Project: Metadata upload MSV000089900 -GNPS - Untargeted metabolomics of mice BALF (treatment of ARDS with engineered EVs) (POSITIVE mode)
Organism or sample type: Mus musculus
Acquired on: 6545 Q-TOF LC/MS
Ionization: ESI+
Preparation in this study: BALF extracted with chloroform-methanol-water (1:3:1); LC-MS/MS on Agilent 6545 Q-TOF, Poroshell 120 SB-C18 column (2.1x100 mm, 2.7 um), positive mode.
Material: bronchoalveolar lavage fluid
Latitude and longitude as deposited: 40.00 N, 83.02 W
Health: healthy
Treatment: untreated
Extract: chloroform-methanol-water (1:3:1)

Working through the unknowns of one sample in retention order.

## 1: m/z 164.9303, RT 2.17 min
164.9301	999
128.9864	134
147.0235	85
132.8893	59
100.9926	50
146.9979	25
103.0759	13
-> Reads as inorganic or metal-containing ion. Confidence 0.80.

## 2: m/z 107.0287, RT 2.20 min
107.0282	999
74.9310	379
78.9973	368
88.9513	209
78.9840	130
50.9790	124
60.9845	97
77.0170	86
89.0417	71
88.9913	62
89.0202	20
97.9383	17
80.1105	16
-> Losses from the precursor: C2H4 to 78.9973, CH2O to 77.0170.

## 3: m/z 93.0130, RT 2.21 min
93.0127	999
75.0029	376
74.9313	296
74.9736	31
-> Reads as inorganic or metal-containing ion. This scan alone may not settle the call. Confidence 0.78.

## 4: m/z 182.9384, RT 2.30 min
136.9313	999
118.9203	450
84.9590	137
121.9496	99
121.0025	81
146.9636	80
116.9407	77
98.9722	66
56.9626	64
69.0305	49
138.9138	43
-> Reads as inorganic or metal-containing ion. Confidence 0.80.

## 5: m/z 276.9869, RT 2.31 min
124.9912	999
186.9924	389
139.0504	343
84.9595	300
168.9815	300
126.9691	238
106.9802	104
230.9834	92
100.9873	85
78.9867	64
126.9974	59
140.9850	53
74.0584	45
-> Reads as inorganic or metal-containing ion. Confidence 0.80.

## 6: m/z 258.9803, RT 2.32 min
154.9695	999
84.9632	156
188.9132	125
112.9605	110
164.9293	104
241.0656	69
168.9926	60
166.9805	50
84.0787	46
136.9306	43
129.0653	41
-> Reads as inorganic or metal-containing ion. Confidence 0.80.

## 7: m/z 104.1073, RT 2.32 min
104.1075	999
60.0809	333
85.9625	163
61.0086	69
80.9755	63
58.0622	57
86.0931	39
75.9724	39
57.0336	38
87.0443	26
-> Composition C5H14NO+; not identified further.

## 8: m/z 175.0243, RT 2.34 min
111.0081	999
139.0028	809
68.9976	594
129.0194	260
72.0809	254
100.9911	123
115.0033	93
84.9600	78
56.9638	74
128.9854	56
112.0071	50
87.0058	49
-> Ion C6H7O6+, likely [M+H]+ of C6H6O6; structure open. Confidence 0.85.
Assigned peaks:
68.9976: C3HO2+
111.0081: C5H3O3+ (CH2O2 + H2O lost)
115.0033: C4H3O4+ (C2H4O2 lost)
129.0194: C5H5O4+ (CH2O2 lost)
Candidates, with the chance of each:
3,4-dihydroxyhexa-2,4-dienedioic acid, O=C(O)C=C(O)C(O)=CC(=O)O as [M+H]+ 17%
Citric acid, O=C(O)CC(O)(CC(=O)O)C(=O)O as [M+H-H2O]+ 10%
Aconitic acid, O=C(O)C=C(CC(=O)O)C(=O)O as [M+H]+ 9%
2,4-dioxohexanedioic acid, O=C(O)CC(=O)CC(=O)C(=O)O as [M+H]+ (in silico) 3%
not listed 61%

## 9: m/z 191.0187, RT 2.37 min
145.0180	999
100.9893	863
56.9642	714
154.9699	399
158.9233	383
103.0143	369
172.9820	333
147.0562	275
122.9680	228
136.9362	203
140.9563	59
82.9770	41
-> Best ion formula, uncertain: C6H7O7+. This scan alone may not settle the call. Some main peaks are unassigned, so the spectrum may be mixed.

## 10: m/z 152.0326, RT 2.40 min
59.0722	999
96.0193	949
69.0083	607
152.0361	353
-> Unknown.

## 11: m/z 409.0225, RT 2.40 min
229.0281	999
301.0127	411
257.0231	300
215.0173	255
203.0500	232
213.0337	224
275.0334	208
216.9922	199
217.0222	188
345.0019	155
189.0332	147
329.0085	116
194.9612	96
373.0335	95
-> Probably not a sample metabolite as such: iron adduct ion, FeC16H17O9+. Confidence 0.76.

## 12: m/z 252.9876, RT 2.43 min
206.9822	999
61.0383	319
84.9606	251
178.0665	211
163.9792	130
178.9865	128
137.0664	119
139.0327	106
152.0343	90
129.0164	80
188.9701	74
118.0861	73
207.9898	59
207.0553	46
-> Reads as inorganic or metal-containing ion. Confidence 0.80.

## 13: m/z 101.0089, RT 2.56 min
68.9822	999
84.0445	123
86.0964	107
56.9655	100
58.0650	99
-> Reads as inorganic or metal-containing ion. Confidence 0.80.

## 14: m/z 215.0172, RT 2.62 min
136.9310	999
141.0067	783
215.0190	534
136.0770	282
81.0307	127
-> Reads as inorganic or metal-containing ion. This scan alone may not settle the call. Confidence 0.78.

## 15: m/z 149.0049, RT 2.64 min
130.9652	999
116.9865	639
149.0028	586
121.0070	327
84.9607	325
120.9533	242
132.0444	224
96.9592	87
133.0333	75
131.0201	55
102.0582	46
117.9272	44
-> Reads as inorganic or metal-containing ion. Confidence 0.80.
